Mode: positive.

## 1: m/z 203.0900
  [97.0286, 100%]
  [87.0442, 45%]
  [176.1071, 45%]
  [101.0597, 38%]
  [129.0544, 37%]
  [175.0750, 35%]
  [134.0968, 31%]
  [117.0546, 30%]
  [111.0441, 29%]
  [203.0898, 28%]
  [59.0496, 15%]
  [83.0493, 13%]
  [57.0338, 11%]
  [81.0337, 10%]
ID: Fragments with one fitting formula: 129.0544 C6H9O3+, 117.0546 C5H9O3+, 111.0441 C6H7O2+, 101.0597 C5H9O2+, 97.0286 C5H5O2+, 87.0442 C4H7O2+, 83.0493 C5H7O+, 81.0337 C5H5O+, 59.0496 C3H7O+, 57.0338 C3H5O+. RT 61 s.

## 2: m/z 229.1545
  [229.1547, 100%] <precursor>
  [167.0702, 18%]
  [116.0707, 15%] <C5H10NO2+>
  [86.0964, 9%] <C5H12N+>
  [70.0654, 7%] <C4H8N+>
  [184.0424, 6%]
  [100.0755, 3%] <C5H10NO+>
  [129.1018, 3%] <C6H13N2O+>
  [184.1334, 2%] <C10H18NO2+ loss of CH3NO>
  [182.0630, 2%]
  [84.0808, 2%] <C5H10N+>
  [211.1451, 2%]
  [72.0812, 2%] <C4H10N+>
  [210.0589, 2%]
ID: C11H21N2O3+; most likely C11H20N2O3 as [M+H]+. No structure assigned. Class: Carboxylic acids and derivatives. RT 54 s.
Chance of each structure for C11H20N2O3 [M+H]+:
- Leucylproline, CC(C)CC(N)C(=O)N1CCCC1C(=O)O 36%
- H-Ile-Pro-OH, CCC(C)C(N)C(=O)N1CCCC1C(=O)O 7%
- other 57%

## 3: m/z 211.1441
  [211.1443, 100%] <precursor>
  [111.0917, 30%] <C6H11N2+>
  [193.1338, 11%] <C11H17N2O+ loss of H2O>
  [167.0700, 10%]
  [192.1015, 5%]
  [197.0558, 4%]
  [109.0649, 4%] <C7H9O+>
  [169.0610, 3%]
  [164.1068, 3%] <C10H14NO+ loss of CH5NO>
  [101.0598, 3%] <C5H9O2+>
  [55.0547, 3%] <C4H7+>
  [123.0443, 3%] <C7H7O2+ loss of C4H12N2>
  [194.1187, 3%]
  [194.0806, 3%]
ID: Best ion formula, uncertain: C11H19N2O2+. RT 61 s.

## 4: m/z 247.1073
  [187.0965, 100%]
  [201.1024, 68%] <C12H13N2O+ loss of CH2O2>
  [247.1077, 55%] <precursor>
  [158.0602, 39%] <C10H8NO+ loss of C3H7NO2>
  [99.0441, 18%] <C5H7O2+>
  [130.0644, 10%] <C9H8N+>
  [188.0988, 9%]
  [160.0758, 8%] <C10H10NO+ loss of C3H5NO2>
  [115.0754, 7%] <C6H11O2+>
  [228.0684, 7%]
  [102.0548, 6%] <C4H8NO2+>
  [69.0703, 6%] <C5H9+>
  [127.0752, 5%] <C7H11O2+>
  [230.0811, 5%] <C13H12NO3+ loss of NH3>
ID: C13H15N2O3+; most likely C13H14N2O3 as [M+H]+. No structure assigned. RT 55 s.

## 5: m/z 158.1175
  [140.1069, 100%] <C8H14NO+ loss of H2O>
  [158.1176, 28%] <precursor>
  [112.1121, 16%] <C7H14N+ loss of CH2O2>
  [125.0025, 5%]
  [82.0652, 3%]
  [141.1103, 3%]
  [132.0805, 3%]
  [102.0913, 2%]
  [72.0810, 2%]
ID: The ion is C8H16NO2+. A better scan would help confirm this. RT 56 s.

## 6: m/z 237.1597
  [237.1598, 100%] <precursor>
  [137.1073, 19%] <C8H13N2+>
  [218.0925, 11%]
  [190.0862, 8%]
  [150.0913, 6%] <C9H12NO+ loss of C4H9NO>
  [219.0967, 4%]
  [145.0649, 4%] <C10H9O+ loss of C3H12N2O>
  [101.0598, 3%] <C5H9O2+>
  [55.0547, 2%] <C4H7+>
  [202.0863, 2%]
  [220.0975, 2%]
  [142.0498, 2%]
  [150.0661, 2%]
  [83.0493, 1%] <C5H7O+>
ID: Best ion formula, uncertain: C13H21N2O2+. A better scan would help confirm this. RT 62 s.

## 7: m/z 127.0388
  [127.0391, 100%] <precursor>
  [81.0701, 66%]
  [81.0336, 59%] <C5H5O+ loss of CH2O2>
  [99.0442, 41%] <C5H7O2+ loss of CO>
  [71.0495, 38%] <C4H7O+ loss of C2O2>
  [85.0286, 37%] <C4H5O2+ loss of C2H2O>
  [85.0649, 35%]
  [109.0284, 35%] <C6H5O2+ loss of H2O>
  [53.0391, 24%] <C4H5+ loss of C2H2O3>
  [69.0340, 22%] <C4H5O+ loss of C2H2O2>
  [55.0184, 20%] <C3H3O+ loss of C3H4O2>
  [79.0544, 17%]
  [109.0650, 17%]
  [109.1011, 16%]
ID: The ion is C6H7O3+. RT 62 s.

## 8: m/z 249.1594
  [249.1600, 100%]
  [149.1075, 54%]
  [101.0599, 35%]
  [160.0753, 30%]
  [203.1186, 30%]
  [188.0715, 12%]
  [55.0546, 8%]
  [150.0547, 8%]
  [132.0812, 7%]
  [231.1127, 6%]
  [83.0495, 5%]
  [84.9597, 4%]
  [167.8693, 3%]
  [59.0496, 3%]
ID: Ranked ion formulas (unconfirmed): C14H21N2O2+ 0.89. Top candidate: [M+H]+ of C14H20N2O2. Under C14H21N2O2+: fragment formulas: 203.1186 C12H15N2O+, 160.0753 C10H10NO+, 150.0547 C8H8NO2+, 149.1075 C9H13N2+, 132.0812 C9H10N+, 101.0599 C5H9O2+, 83.0495 C5H7O+, 59.0496 C3H7O+, 55.0546 C4H7+. Mass differences fit C2H6O to 203.1186. RT 57 s.

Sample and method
Species: Homo sapiens
Mass spectrometer: Q Exactive
Method: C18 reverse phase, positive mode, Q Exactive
Time: visit 2
Treatment: sleep restriction/sleep loss
Extract: ethanol-water (9:1)
Material: stool
Dataset: ONR Primary - Stool
Accession: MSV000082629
